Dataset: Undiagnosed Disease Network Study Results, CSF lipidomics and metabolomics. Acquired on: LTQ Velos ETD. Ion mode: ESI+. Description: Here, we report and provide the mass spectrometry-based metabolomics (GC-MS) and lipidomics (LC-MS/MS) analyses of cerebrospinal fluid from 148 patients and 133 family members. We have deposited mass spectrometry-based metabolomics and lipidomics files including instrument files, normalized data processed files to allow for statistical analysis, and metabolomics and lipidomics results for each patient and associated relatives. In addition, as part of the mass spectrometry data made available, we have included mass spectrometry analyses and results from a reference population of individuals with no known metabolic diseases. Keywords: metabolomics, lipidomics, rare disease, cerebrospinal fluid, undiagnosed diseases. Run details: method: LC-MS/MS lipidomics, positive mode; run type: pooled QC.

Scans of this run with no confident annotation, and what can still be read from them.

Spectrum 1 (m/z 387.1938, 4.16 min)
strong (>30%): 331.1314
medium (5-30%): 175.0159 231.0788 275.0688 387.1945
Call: Ranked ion formulas (unconfirmed): C19H32O6P+ (100% of fragment height); C24H28NaO3+ (100% of fragment height). Top candidate: [M+H]+ of C19H31O6P. Assuming C19H32O6P+: assigned ions: 331.1314 C15H24O6P+, 275.0688 C11H16O6P+, 231.0788 C10H16O4P+, 175.0159 C6H8O4P+. Losses from the precursor: C4H8 to 331.1314.

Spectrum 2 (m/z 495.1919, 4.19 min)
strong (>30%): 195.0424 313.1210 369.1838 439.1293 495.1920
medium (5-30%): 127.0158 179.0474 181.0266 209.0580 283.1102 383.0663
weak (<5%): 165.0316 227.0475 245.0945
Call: Ranked ion formulas (unconfirmed): C21H37O9P2+ (100% of fragment height). Top candidate: [M+H]+ of C21H36O9P2. Assuming C21H37O9P2+: fragment formulas: 439.1293 C17H29O9P2+, 383.0663 C13H21O9P2+, 369.1838 C19H30O5P+, 313.1210 C15H22O5P+, 283.1102 C14H20O4P+, 227.0475 C10H12O4P+, 209.0580 C7H14O5P+, 195.0424 C6H12O5P+, 181.0266 C5H10O5P+, 179.0474 C6H12O4P+, 127.0158 C2H8O4P+. Losses from the precursor: C4H8 to 439.1293.

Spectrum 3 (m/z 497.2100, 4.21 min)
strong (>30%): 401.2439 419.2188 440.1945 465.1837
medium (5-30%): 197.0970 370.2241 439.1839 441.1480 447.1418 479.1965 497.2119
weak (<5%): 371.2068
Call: Losses from the precursor: CH4O to 465.1837, C4H8 to 441.1480.

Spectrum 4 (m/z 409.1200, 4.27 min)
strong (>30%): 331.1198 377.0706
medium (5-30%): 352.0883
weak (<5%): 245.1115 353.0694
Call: Reads as metal adduct ion. This scan alone may not settle the call. (p = 0.79)

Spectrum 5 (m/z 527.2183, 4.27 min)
strong (>30%): 127.0159 [C2H8O4P+] 227.0689 [C7H16O6P+] 245.0948 [C11H18O4P+] 401.2105 [C20H34O6P+]
medium (5-30%): 179.0475 [C6H12O4P+] 189.0319 [C7H10O4P+] 197.0582 [C6H14O5P+] 241.0635 [C11H14O4P+]
weak (<5%): 101.0599 [C5H9O2+] 301.1574
Call: Likely formula C22H40O10P2 ([M+H]+, ion C22H41O10P2+). (p = 0.81).
Candidates for C22H40O10P2 [M+H]+, with the chance of each: COP(=O)(OC)OCC(CO)(CO)COP(=O)(OC)Oc1ccc(C(C)(C)C)cc1C(C)(C)C (in silico): 0.14; not listed: 0.86

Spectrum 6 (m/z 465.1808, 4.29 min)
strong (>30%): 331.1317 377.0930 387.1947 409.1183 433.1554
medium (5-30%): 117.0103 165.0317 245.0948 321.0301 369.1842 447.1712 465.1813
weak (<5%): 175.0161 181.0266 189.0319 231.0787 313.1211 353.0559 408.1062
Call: Ranked ion formulas (unconfirmed): C20H35O8P2+ (97% of fragment height). Top candidate: [M+H]+ of C20H34O8P2. Assuming C20H35O8P2+: main product ions: 447.1712 C20H33O7P2+, 433.1554 C19H31O7P2+, 409.1183 C16H27O8P2+, 377.0930 C15H23O7P2+, 369.1842 C19H30O5P+, 321.0301 C11H15O7P2+, 313.1211 C15H22O5P+, 245.0948 C11H18O4P+, 181.0266 C5H10O5P+, 165.0317 C5H10O4P+. Losses from the precursor: CH4O to 433.1554, C4H8 to 409.1183.

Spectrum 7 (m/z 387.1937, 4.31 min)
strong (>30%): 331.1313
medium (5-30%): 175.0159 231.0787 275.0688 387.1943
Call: Ranked ion formulas (unconfirmed): C19H32O6P+ (100% of fragment height). Top candidate: [M+H]+ of C19H31O6P. Assuming C19H32O6P+: fragments: 331.1313 C15H24O6P+, 275.0688 C11H16O6P+, 231.0787 C10H16O4P+, 175.0159 C6H8O4P+. Losses from the precursor: C4H8 to 331.1313.

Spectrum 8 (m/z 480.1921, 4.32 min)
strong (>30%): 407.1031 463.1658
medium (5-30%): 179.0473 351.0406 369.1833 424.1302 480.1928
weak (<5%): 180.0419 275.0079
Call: Losses from the precursor: NH3 to 463.1658.

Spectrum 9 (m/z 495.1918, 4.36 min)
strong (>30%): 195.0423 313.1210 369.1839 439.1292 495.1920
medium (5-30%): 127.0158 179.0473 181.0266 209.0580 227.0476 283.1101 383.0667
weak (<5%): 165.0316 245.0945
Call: Ranked ion formulas (unconfirmed): C21H37O9P2+ (100% of fragment height). Top candidate: [M+H]+ of C21H36O9P2. Assuming C21H37O9P2+: main product ions: 439.1292 C17H29O9P2+, 383.0667 C13H21O9P2+, 369.1839 C19H30O5P+, 313.1210 C15H22O5P+, 283.1101 C14H20O4P+, 227.0476 C10H12O4P+, 209.0580 C7H14O5P+, 195.0423 C6H12O5P+, 181.0266 C5H10O5P+, 179.0473 C6H12O4P+, 127.0158 C2H8O4P+. Losses from the precursor: C4H8 to 439.1292.

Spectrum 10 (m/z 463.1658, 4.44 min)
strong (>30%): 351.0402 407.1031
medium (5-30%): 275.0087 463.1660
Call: Ranked ion formulas (unconfirmed): C20H33O8P2+ (100% of fragment height). Losses from the precursor: C4H8 to 407.1031.

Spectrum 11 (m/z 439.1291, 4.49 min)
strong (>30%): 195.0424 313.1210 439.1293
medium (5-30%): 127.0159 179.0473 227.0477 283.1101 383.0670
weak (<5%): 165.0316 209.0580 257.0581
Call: Ranked ion formulas (unconfirmed): C23H25ClNaO5+ (100% of fragment height).

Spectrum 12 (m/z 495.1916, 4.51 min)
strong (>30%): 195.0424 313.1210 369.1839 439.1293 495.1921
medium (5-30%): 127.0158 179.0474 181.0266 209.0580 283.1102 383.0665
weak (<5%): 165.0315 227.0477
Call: Ranked ion formulas (unconfirmed): C21H37O9P2+ (100% of fragment height). Top candidate: [M+H]+ of C21H36O9P2. Assuming C21H37O9P2+: fragment formulas: 439.1293 C17H29O9P2+, 383.0665 C13H21O9P2+, 369.1839 C19H30O5P+, 313.1210 C15H22O5P+, 283.1102 C14H20O4P+, 227.0477 C10H12O4P+, 209.0580 C7H14O5P+, 195.0424 C6H12O5P+, 181.0266 C5H10O5P+, 179.0474 C6H12O4P+, 127.0158 C2H8O4P+. Losses from the precursor: C4H8 to 439.1293.

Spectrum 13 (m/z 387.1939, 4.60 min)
strong (>30%): 331.1312 [C18H15N6O+]
medium (5-30%): 175.0158 231.0787 275.0687 387.1942 [C22H23N6O+ precursor]
Call: Ion formula probably C22H23N6O+. This ion alone may not settle the call. (p = 0.57)

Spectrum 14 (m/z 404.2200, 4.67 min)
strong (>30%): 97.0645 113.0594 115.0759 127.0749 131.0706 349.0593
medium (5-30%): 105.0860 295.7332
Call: Ion formula probably C22H26N7O+. This scan alone may not settle the call.

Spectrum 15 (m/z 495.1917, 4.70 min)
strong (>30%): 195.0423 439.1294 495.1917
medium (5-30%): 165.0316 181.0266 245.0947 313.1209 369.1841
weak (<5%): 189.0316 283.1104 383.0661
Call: Ranked ion formulas (unconfirmed): C21H37O9P2+ (100% of fragment height). Top candidate: [M+H]+ of C21H36O9P2. Assuming C21H37O9P2+: peaks explained: 439.1294 C17H29O9P2+, 383.0661 C13H21O9P2+, 369.1841 C19H30O5P+, 313.1209 C15H22O5P+, 245.0947 C11H18O4P+, 195.0423 C6H12O5P+, 189.0316 C7H10O4P+, 181.0266 C5H10O5P+, 165.0316 C5H10O4P+. Losses from the precursor: C4H8 to 439.1294.
